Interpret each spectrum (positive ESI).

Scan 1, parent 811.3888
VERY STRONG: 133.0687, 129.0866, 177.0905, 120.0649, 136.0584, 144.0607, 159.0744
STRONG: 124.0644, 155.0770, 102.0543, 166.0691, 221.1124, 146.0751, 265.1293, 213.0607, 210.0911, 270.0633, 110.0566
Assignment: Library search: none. Formula: undetermined. Small ions: 120.0649 C4H10NO3+, 102.0543 C4H8NO2+. Retention 6.5 min.

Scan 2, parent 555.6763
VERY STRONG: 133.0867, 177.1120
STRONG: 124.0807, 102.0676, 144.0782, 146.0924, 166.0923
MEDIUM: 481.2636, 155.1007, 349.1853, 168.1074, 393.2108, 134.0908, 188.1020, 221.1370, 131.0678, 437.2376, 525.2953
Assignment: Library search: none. Formula: undetermined. Retention 5.5 min.

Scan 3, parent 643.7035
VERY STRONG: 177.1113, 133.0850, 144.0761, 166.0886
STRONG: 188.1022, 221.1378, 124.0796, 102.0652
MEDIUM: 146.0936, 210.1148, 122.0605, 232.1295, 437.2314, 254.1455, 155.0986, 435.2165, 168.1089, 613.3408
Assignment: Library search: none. Formula: undetermined. Small ions: 122.0605 C7H8NO+, 102.0652 C3H8N3O+. Retention 5.6 min.

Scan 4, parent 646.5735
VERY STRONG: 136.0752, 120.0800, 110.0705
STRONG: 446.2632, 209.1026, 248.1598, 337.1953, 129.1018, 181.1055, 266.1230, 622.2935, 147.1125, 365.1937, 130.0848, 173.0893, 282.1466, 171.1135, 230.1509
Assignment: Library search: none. Formula: undetermined. Small ions: 120.0800 C8H10N+, 110.0705 C5H8N3+. Commonly read as 120.0800 (phenylalanine immonium), 110.0705 (histidine immonium), though other structures fit. Retention 5.5 min.

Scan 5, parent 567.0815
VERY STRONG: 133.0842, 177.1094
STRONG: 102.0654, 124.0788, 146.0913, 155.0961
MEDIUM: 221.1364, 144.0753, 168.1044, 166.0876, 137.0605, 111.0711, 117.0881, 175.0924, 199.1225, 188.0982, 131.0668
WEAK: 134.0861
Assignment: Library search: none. Formula: undetermined. Small ions: 146.0913 C5H12N3O2+, 137.0605 C8H9O2+, 102.0654 C3H8N3O+. Retention 5.8 min.

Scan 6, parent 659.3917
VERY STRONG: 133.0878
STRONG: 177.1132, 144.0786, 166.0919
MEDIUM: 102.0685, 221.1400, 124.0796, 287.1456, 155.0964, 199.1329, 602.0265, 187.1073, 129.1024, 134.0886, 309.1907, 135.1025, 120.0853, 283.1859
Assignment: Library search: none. Formula: undetermined. Small ions: 129.1024 C6H13N2O+. Retention 5.2 min.

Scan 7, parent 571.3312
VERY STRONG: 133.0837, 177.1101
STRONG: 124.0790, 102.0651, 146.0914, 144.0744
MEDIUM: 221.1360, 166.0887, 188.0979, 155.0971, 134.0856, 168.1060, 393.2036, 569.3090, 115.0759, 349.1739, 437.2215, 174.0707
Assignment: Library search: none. Formula: undetermined. Small ions: 146.0914 C5H12N3O2+, 115.0759 C6H11O2+, 102.0651 C3H8N3O+. Retention 5.8 min.

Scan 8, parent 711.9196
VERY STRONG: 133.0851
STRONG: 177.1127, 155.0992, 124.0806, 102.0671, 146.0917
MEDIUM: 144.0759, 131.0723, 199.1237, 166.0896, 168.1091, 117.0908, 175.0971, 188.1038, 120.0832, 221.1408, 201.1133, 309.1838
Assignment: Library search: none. Formula: undetermined. Small ions: 146.0917 C5H12N3O2+, 144.0759 C5H10N3O2+. Retention 5.3 min.

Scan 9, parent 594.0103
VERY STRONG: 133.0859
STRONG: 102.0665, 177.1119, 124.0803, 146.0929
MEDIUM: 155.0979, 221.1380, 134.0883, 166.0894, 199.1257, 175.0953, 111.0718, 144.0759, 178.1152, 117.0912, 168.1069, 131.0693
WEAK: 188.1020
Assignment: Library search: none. Formula: undetermined. Small ions: 144.0759 C5H10N3O2+, 117.0912 C6H13O2+. Retention 5.5 min.

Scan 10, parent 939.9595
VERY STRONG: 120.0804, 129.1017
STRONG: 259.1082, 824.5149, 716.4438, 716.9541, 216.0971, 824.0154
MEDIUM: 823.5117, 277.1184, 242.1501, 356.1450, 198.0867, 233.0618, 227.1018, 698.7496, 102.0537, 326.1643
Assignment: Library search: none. Formula: undetermined. Small ions: 120.0804 C8H10N+, 102.0537 C4H8NO2+. Commonly read as 120.0804 (phenylalanine immonium), though other structures fit. Retention 6.9 min.

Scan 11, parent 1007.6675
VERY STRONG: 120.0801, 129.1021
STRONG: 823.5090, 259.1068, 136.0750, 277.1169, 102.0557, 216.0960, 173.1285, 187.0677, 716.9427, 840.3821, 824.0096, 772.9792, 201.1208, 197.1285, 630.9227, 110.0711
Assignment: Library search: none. Formula: undetermined. Small ions: 120.0801 C8H10N+, 102.0557 C4H8NO2+. Commonly read as 120.0801 (phenylalanine immonium), though other structures fit. Retention 6.8 min.

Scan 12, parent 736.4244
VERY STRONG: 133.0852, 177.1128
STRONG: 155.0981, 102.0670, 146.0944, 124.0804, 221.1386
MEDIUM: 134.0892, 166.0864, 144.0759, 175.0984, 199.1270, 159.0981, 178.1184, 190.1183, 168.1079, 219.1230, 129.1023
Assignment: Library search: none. Formula: undetermined. Small ions: 144.0759 C5H10N3O2+, 129.1023 C6H13N2O+. Retention 5.3 min.

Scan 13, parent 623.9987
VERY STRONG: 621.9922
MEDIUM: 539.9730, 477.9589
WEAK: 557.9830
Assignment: Reads as inorganic or metal-containing ion. Retention 6.6 min.

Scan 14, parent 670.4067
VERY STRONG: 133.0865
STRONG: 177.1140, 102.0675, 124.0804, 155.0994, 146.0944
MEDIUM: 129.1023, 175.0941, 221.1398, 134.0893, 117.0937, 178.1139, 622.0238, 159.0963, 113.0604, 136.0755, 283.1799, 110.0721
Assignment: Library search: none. Formula: undetermined. Small ions: 133.0865 C6H13O3+, 113.0604 C6H9O2+. Commonly read as 133.0865 (polyethylene glycol unit), though other structures fit. Retention 5.2 min.

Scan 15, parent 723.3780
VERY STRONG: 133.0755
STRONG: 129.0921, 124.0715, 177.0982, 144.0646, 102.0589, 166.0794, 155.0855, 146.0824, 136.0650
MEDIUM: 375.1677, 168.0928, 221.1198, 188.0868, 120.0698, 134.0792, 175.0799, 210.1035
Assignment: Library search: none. Formula: undetermined. Small ions: 155.0855 C12H11+, 144.0646 C6H10NO3+, 133.0755 C8H9N2+. Retention 6.6 min.

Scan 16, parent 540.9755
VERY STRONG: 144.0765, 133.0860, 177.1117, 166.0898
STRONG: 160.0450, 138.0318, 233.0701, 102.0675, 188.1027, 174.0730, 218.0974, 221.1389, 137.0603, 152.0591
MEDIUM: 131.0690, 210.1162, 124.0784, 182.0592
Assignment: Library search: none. Formula: undetermined. Small ions: 137.0603 C8H9O2+, 133.0860 C6H13O3+. Commonly read as 133.0860 (polyethylene glycol unit), though other structures fit. Retention 5.4 min.

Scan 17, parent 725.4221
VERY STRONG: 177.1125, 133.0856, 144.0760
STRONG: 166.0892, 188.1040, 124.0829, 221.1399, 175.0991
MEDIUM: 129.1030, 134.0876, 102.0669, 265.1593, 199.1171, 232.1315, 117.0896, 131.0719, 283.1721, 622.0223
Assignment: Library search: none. Formula: undetermined. Small ions: 144.0760 C5H10N3O2+, 129.1030 C6H13N2O+. Retention 5.3 min.

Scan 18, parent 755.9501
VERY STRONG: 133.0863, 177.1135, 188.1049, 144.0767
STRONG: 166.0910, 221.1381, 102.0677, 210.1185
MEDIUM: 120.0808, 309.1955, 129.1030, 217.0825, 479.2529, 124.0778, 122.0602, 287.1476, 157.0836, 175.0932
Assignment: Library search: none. Formula: undetermined. Small ions: 133.0863 C6H13O3+, 129.1030 C6H13N2O+, 122.0602 C7H8NO+, 120.0808 C8H10N+. Commonly read as 133.0863 (polyethylene glycol unit), 120.0808 (phenylalanine immonium), though other structures fit. Retention 5.3 min.

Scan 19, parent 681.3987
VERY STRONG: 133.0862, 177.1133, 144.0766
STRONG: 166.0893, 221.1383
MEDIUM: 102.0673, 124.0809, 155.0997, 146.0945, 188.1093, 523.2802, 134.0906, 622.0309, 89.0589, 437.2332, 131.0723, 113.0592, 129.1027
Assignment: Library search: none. Formula: undetermined. Small ions: 133.0862 C6H13O3+, 129.1027 C6H13N2O+, 89.0589 C4H9O2+. Commonly read as 133.0862 (polyethylene glycol unit), though other structures fit. Retention 5.2 min.

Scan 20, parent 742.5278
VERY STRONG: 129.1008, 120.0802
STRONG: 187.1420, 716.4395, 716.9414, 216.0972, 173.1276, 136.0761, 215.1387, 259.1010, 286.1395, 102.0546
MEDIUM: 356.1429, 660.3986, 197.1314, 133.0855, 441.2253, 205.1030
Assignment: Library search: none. Formula: undetermined. Small ions: 136.0761 C8H10NO+, 120.0802 C8H10N+, 102.0546 C4H8NO2+. Commonly read as 136.0761 (tyrosine immonium), 120.0802 (phenylalanine immonium), though other structures fit. Retention 6.8 min.

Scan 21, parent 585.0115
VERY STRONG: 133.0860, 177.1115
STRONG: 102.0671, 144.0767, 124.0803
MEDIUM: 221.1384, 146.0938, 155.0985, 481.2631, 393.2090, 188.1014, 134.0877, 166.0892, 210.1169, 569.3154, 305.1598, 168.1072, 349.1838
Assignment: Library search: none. Formula: undetermined. Small ions: 133.0860 C6H13O3+. Commonly read as 133.0860 (polyethylene glycol unit), though other structures fit. Retention 5.5 min.

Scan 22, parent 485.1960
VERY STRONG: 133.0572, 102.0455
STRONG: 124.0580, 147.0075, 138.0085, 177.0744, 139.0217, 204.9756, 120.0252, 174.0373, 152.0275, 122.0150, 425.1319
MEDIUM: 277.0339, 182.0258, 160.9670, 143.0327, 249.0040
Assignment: The ion is C28H31ClN2NaO2+. This ion alone may not settle the call. Some main peaks are unassigned, so the spectrum may be mixed. Retention 6.3 min.

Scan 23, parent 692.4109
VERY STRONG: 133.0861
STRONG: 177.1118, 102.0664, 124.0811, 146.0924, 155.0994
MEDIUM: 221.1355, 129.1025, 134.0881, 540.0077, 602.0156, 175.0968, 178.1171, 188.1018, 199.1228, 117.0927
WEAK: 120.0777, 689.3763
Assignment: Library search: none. Formula: undetermined. Small ions: 133.0861 C6H13O3+, 129.1025 C6H13N2O+. Commonly read as 133.0861 (polyethylene glycol unit), though other structures fit. Retention 5.2 min.

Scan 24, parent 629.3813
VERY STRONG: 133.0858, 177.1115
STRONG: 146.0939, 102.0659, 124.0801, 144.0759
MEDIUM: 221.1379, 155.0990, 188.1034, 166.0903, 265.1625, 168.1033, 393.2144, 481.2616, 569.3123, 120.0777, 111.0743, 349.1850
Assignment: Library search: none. Formula: undetermined. Small ions: 144.0759 C5H10N3O2+. Retention 5.6 min.

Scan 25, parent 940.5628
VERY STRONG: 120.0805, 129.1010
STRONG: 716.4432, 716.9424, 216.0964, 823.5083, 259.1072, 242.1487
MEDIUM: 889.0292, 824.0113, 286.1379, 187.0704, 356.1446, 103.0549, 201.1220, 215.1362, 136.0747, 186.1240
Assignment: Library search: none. Formula: undetermined. Small ions: 120.0805 C8H10N+, 103.0549 C8H7+. Commonly read as 120.0805 (phenylalanine immonium), though other structures fit. Retention 6.8 min.

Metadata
Organism or sample type: Homo sapiens
Instrument: maXis
Study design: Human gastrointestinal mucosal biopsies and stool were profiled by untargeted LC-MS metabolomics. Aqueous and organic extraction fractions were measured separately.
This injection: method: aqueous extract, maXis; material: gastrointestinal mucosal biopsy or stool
Data set: Human dataset
